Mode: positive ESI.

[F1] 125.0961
55.0184,"0.148" = C3H3O+ (C5H10 lost)
55.0548,"0.946" = C4H7+ (C4H6O lost)
56.9653,"0.110"
67.0546,"0.174" = C5H7+ (C3H6O lost)
69.0339,"0.069" = C4H5O+ (C4H8 lost)
69.0703,"0.243" = C5H9+ (C3H4O lost)
79.0545,"0.257" = C6H7+ (C2H6O lost)
81.0701,"0.451" = C6H9+ (C2H4O lost)
83.0494,"0.106" = C5H7O+ (C3H6 lost)
83.0857,"0.105" = C6H11+ (C2H2O lost)
84.9599,"0.354"
97.1013,"0.414" = C7H13+ (CO lost)
107.0856,"0.201" = C8H11+ (H2O lost)
125.0962,"1.000" = C8H13O+ (precursor)
Best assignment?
Likely formula C8H12O ([M+H]+, ion C8H13O+). Eluted at 3.2 min.

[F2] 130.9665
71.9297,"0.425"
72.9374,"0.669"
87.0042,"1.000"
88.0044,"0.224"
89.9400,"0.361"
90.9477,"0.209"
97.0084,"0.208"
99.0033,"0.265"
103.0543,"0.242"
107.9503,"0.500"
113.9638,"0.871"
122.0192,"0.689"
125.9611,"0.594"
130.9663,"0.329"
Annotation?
Likely iron adduct ion: FeC2H5NO2+. Eluted at 3.4 min.

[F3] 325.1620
79.0546,"0.052" = C6H7+
81.0703,"0.052" = C6H9+
93.0701,"0.057" = C7H9+
95.0491,"0.068" = C6H7O+
107.0859,"0.071" = C8H11+
109.0648,"0.049" = C7H9O+
121.0652,"0.066" = C8H9O+
125.0212,"0.053" = C4H6NaO3+
125.0967,"0.063" = C8H13O+
149.0956,"0.052" = C10H13O+ (C5H13NaO5 lost)
249.0444,"0.167"
289.1807,"0.098"
307.1510,"0.085" = C15H24NaO5+ (H2O lost)
325.1622,"1.000" = C15H26NaO6+ (precursor)
What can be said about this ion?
Ion formula probably C15H26NaO6+. A better scan would help confirm this. Eluted at 3.4 min.

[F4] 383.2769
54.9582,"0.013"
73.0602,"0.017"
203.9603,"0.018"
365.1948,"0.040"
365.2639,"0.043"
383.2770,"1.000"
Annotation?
Ion formula probably C20H40NaO5+. A better scan would help confirm this. Eluted at 3.6 min.

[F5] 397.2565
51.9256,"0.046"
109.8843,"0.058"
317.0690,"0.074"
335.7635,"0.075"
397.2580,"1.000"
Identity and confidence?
Ion formula probably C20H38NaO6+. A better scan would help confirm this. Eluted at 3.6 min.

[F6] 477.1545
251.0703,"0.059" = C16H11O3+
363.1001,"0.028"
378.0614,"0.024"
381.1141,"0.036"
395.1289,"0.091" = C26H19O4+ (CH6O4 lost)
403.3210,"0.025"
405.1115,"0.032"
413.1396,"0.113" = C26H21O5+ (CH2O2 + H2O lost)
423.0656,"0.051"
423.1231,"1.000" = C27H19O5+ (3 H2O lost)
424.1259,"0.202"
441.1346,"0.151" = C27H21O6+ (2 H2O lost)
442.1349,"0.035"
459.1447,"0.143" = C27H23O7+ (H2O lost)
Identity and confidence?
Likely formula C27H24O8 ([M+H]+, ion C27H25O8+). Eluted at 3.6 min.

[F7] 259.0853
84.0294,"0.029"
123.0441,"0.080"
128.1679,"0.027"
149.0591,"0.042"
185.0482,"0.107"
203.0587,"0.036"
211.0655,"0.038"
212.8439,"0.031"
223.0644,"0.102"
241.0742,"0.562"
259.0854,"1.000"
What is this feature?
Reads as metal adduct ion. Eluted at 3.7 min.

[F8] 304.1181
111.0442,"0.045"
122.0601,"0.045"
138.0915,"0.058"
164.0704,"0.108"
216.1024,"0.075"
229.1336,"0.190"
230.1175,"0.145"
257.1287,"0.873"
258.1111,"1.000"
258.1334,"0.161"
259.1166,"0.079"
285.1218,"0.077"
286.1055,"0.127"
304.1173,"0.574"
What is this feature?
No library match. No confident formula. Losses from the precursor: C2H2O3 to 230.1175. Small ions: 138.0915 C8H12NO+. Eluted at 3.3 min.

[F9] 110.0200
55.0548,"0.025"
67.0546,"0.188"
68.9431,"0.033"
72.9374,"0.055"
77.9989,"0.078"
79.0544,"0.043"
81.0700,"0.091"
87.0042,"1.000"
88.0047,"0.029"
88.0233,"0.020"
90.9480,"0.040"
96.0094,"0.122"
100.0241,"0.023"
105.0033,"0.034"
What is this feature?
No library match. No confident formula. Eluted at 3.4 min.

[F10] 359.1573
64.0309,"0.041" = C5H4+•
70.0918,"0.044"
84.0808,"0.050" = C5H10N+
86.0967,"0.081" = C5H12N+
100.0755,"0.057" = C5H10NO+
120.0470,"0.050"
123.0422,"0.053" = C5H8NaO2+
146.0572,"0.055" = C7H9NNaO+
204.0637,"0.413" = C9H11NNaO3+ (C8H13NO2 lost)
206.0430,"0.102" = C8H9NNaO4+ (C9H15NO lost)
359.1573,"1.000" = C17H24N2NaO5+ (precursor)
Identity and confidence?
Ion formula probably C17H24N2NaO5+. A better scan would help confirm this. Eluted at 3.2 min.

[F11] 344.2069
67.0546,"0.049" = C5H7+
100.0758,"1.000" = C5H10NO+
101.0598,"0.051" = C5H9O2+
101.0792,"0.045"
109.1014,"0.072" = C8H13+
111.0443,"0.117" = C6H7O2+
111.0805,"0.046" = C7H11O+
118.0865,"0.144" = C5H12NO2+
153.1275,"0.070" = C10H17O+ (C7H13NO5 lost)
163.1116,"0.135" = C11H15O+ (C6H15NO5 lost)
173.0959,"0.044" = C12H13O+ (C5H17NO5 lost)
181.1225,"0.208" = C11H17O2+ (C6H13NO4 lost)
191.1064,"0.207"
227.1282,"0.179" = C12H19O4+ (C5H11NO2 lost)
Annotation?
Likely formula C17H29NO6 ([M+H]+, ion C17H30NO6+). Eluted at 3.4 min.

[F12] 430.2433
60.0915,"0.055"
62.9955,"0.052"
76.8929,"0.062"
81.0701,"0.178" = C6H9+
84.0808,"0.091" = C5H10N+ tetrahydropyridinium (piperidine type)
115.0386,"0.120" = C5H7O3+ (*C(=O)CCC(=O)OC)
123.1171,"0.408" = C9H15+
159.0657,"0.241" = C7H11O4+ (*CCOC(=O)CCC(=O)OC)
216.1231,"1.000" = C10H18NO4+
242.1395,"0.092" = C12H20NO4+ (C9H16O4 lost)
268.2078,"0.073"
349.1985,"0.090"
401.6530,"0.073"
430.2445,"0.173" = C21H36NO8+ (precursor)
Annotation?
[M+H]+ of C21H35NO8, probably COC(=O)CCC(=O)OCCN1C(C)(C)CC(OC(=O)CCC(=O)OC)CC1(C)C. Eluted at 3.1 min.
Ranked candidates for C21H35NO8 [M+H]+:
  0.75 COC(=O)CCC(=O)OCCN1C(C)(C)CC(OC(=O)CCC(=O)OC)CC1(C)C
  0.25 not listed

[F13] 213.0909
56.9653,"0.056"
84.9598,"0.046"
91.0543,"0.446" = C7H7+ (C7H6O2 lost)
95.0493,"0.055" = C6H7O+ (C8H6O lost)
107.0490,"0.064" = C7H7O+ (C7H6O lost)
119.0492,"1.000" = C8H7O+ (C6H6O lost)
156.1381,"0.095"
167.0856,"0.099" = C13H11+ (CH2O2 lost)
174.0801,"0.064"
183.0853,"0.057"
192.0912,"0.123"
195.0808,"0.084" = C14H11O+ (H2O lost)
201.0962,"0.062"
213.0905,"0.209" = C14H13O2+ (precursor)
Annotation?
Tentatively Dihydroresveratrol, Oc1ccc(CCc2cc(O)cc(O)c2)cc1 (C14H14O3, [M+H-H2O]+). Another ion of the same compound would help confirm this. Eluted at 3.6 min.

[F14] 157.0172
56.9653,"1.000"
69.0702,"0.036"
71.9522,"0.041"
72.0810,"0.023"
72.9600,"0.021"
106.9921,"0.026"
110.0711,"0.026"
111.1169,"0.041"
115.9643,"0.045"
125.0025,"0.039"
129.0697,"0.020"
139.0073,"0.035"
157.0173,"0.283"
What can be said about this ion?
Reads as inorganic or metal-containing ion. Eluted at 3.2 min.

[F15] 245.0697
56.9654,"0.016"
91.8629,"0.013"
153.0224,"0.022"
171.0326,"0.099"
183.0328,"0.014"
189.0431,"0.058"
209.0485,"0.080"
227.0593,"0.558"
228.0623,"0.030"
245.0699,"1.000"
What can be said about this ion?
Reads as metal adduct ion. Eluted at 3.2 min.

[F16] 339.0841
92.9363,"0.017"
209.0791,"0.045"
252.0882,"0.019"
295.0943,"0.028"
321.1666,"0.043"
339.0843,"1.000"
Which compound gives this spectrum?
Ion formula probably C17H16NaO6+. A better scan would help confirm this. Eluted at 3.2 min.

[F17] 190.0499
89.8629,"0.025"
93.0700,"0.028"
105.0703,"0.029"
107.0856,"0.059"
116.0499,"0.028"
117.0698,"0.031"
121.1010,"0.039"
131.0859,"0.049"
145.0639,"0.049"
162.0551,"1.000" = C9H8NO2+ (CO lost)
163.0585,"0.043"
163.1473,"0.029"
173.1321,"0.049"
190.0498,"0.716" = C10H8NO3+ (precursor)
What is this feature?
Tentatively Kynurenic acid, O=C(O)c1cc(=O)c2ccccc2[nH]1 (C10H7NO3, [M+H]+). Likely class: Quinolines and derivatives. Eluted at 3.0 min.
Ranked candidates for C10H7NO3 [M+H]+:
  0.51 Kynurenic acid, O=C(O)c1cc(=O)c2ccccc2[nH]1
  0.07 8-hydroxy-2-quinolinecarboxylic acid, O=C(O)c1ccc2cccc(O)c2n1
  0.42 not listed

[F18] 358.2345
87.0443,"0.073" = C4H7O2+
104.0707,"0.038" = C4H10NO2+
143.1857,"0.016"
146.0924,"0.046" = C5H12N3O2+
168.1381,"0.059" = C10H18NO+ (C7H14N2O4 lost)
172.1338,"0.027" = C9H18NO2+ (C8H14N2O3 lost)
186.1492,"0.159" = C10H20NO2+ (C7H12N2O3 lost)
204.1538,"0.015"
245.1617,"0.016"
326.2082,"0.069" = C16H28N3O4+ (CH4O lost)
340.0651,"0.094"
340.2225,"0.116" = C17H30N3O4+ (H2O lost)
340.3492,"0.014"
358.2338,"1.000" = C17H32N3O5+ (precursor)
Best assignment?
Ion formula probably C17H32N3O5+. A better scan would help confirm this. Eluted at 3.4 min.

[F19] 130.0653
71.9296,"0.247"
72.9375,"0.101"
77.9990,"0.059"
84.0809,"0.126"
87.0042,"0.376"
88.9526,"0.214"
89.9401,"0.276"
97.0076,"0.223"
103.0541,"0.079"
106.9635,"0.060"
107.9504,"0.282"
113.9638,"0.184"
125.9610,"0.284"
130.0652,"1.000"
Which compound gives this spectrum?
Ion formula probably C9H8N+. Some main peaks are unassigned, so the spectrum may be mixed. Eluted at 3.1 min.

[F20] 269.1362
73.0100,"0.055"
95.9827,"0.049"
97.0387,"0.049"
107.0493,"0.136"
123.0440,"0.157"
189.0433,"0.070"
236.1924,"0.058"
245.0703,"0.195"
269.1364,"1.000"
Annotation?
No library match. No confident formula. Eluted at 3.1 min.

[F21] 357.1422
123.0419,"0.023"
281.1264,"0.388" = C15H18N2NaO2+ (C2H4O3 lost)
282.1302,"0.031"
299.1379,"0.027"
325.1161,"1.000" = C16H18N2NaO4+ (CH4O lost)
326.1188,"0.116"
357.1420,"0.265" = C17H22N2NaO5+ (precursor)
What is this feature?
Likely formula C17H22N2O5 ([M+Na]+, ion C17H22N2NaO5+). Eluted at 3.6 min.

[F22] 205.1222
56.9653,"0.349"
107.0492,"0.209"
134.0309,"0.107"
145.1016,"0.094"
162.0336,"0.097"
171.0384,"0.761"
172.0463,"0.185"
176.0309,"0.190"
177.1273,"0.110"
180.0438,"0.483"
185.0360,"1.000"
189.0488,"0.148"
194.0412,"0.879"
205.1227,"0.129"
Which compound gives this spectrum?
Ion formula probably C13H17O2+. Another ion of the same compound would help confirm this. Some main peaks are unassigned, so the spectrum may be mixed. Eluted at 3.4 min.

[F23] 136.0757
67.0547,"0.092" = C5H7+ (C3H3NO lost)
79.0546,"0.088" = C6H7+ (C2H3NO lost)
81.0701,"0.163" = C6H9+ (C2HNO lost)
91.0546,"0.159" = C7H7+ (CH3NO lost)
93.0700,"0.294" = C7H9+ (HNCO lost)
95.0491,"0.078" = C6H7O+ (C2H3N lost)
95.0855,"0.141"
105.0699,"0.050"
107.0856,"0.465"
108.0809,"0.059" = C7H10N+ (CO lost)
108.0884,"0.055"
109.0650,"0.032" = C7H9O+ (HCN lost)
126.0550,"0.070"
136.0757,"1.000" = C8H10NO+ (precursor)
Identity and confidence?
The ion is C8H10NO+. Eluted at 3.1 min.

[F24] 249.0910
93.0701,"0.017"
133.1017,"0.013"
134.0964,"0.017"
175.1117,"0.019"
202.0773,"0.015"
203.0867,"0.048"
207.0796,"0.023" = C15H11O+ (C2H2O lost)
219.0805,"0.024" = C16H11O+ (CH2O lost)
221.0964,"0.342" = C16H13O+ (CO lost)
222.0998,"0.014"
231.0805,"0.323" = C17H11O+ (H2O lost)
232.0849,"0.038"
235.0758,"0.029" = C16H11O2+ (CH2 lost)
249.0911,"1.000" = C17H13O2+ (precursor)
What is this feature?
Likely formula C17H12O2 ([M+H]+, ion C17H13O2+). Eluted at 3.3 min.
Ranked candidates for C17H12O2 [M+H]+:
  0.21 16,17-dihydro-15H-cyclopenta[a]phenanthrene-3,4-dione, O=C1C=Cc2c(ccc3c4c(ccc23)CCC4)C1=O
  0.04 2,6-dihydro-1H-cyclopenta[a]phenanthrene-3,17-dione, O=C1C=C2CC=c3c4c(ccc3=C2CC1)C(=O)C=C4
  0.75 not listed

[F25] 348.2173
55.0547,"0.088" = C4H7+
59.0495,"0.008"
83.0494,"0.044" = C5H7O+
101.0599,"0.124" = C5H9O2+
118.0652,"0.021" = C8H8N+
202.1593,"0.018" = C14H20N+ (C6H10O4 lost)
230.1543,"0.323" = C15H20NO+ (C5H10O3 lost)
231.1578,"0.022"
248.1646,"0.096" = C15H22NO2+ (C5H8O2 lost)
267.1020,"0.011"
295.0968,"0.053"
348.2174,"1.000" = C20H30NO4+ (precursor)
Identity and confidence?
Ion formula probably C20H30NO4+. Eluted at 3.5 min.
Ranked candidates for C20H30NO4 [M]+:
  0.13 O=C(O)CCCCCCCC=Cc1cccc[n+]1CCCCC(=O)O (in silico)
  0.04 O=C(O)CCCCCCCC=Cc1ccc[n+](CCCCC(=O)O)c1 (in silico)
  0.83 not listed

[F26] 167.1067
55.0184,"0.231" = C3H3O+ (C7H12O lost)
79.0545,"0.126" = C6H7+ (C4H8O2 lost)
83.0493,"0.089" = C5H7O+ (C5H8O lost)
84.9599,"1.000"
93.0700,"0.176" = C7H9+ (C3H6O2 lost)
97.0648,"0.112" = C6H9O+ (C4H6O lost)
102.9702,"0.174"
107.0491,"0.073" = C7H7O+ (C3H8O lost)
107.0854,"0.133" = C8H11+ (C2H4O2 lost)
120.9809,"0.073"
121.1014,"0.216" = C9H13+ (CH2O2 lost)
139.1118,"0.222" = C9H15O+ (CO lost)
149.0964,"0.121" = C10H13O+ (H2O lost)
167.1068,"0.167" = C10H15O2+ (precursor)
Annotation?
The ion is C10H15O2+. Eluted at 3.0 min.

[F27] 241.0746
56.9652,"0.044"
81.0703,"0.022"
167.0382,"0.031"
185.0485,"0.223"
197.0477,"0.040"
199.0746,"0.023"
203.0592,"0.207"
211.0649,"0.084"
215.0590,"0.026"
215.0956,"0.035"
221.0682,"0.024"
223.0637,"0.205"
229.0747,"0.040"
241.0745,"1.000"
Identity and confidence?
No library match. No confident formula. Losses from the precursor: H2O to 223.0637, HF to 221.0682, CH2O to 211.0649. Small ions: 81.0703 C6H9+. Eluted at 3.7 min.

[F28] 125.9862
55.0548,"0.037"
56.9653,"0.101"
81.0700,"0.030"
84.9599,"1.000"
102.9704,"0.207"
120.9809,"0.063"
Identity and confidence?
Likely calcium adduct ion: CaC3H4NO2+. Eluted at 3.3 min.

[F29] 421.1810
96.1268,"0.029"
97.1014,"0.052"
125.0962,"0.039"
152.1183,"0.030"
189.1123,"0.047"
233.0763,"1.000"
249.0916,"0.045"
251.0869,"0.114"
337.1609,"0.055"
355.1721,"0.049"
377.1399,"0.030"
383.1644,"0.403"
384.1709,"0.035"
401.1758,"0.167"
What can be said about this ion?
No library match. No confident formula. Losses from the precursor: HF to 401.1758. Small ions: 97.1014 C7H13+. Eluted at 3.2 min.

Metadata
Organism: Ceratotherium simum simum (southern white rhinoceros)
Acquired on: Q Exactive
Sample: health: healthy; latitude and longitude as deposited: 32.88 N, 117.23 W; material: feces; sex: female; setting: zoo; method: C18 reverse phase, positive ESI, Q Exactive; extract: methanol-water (1:1)
Project: SD Zoo - Rhino fecal samples 2019
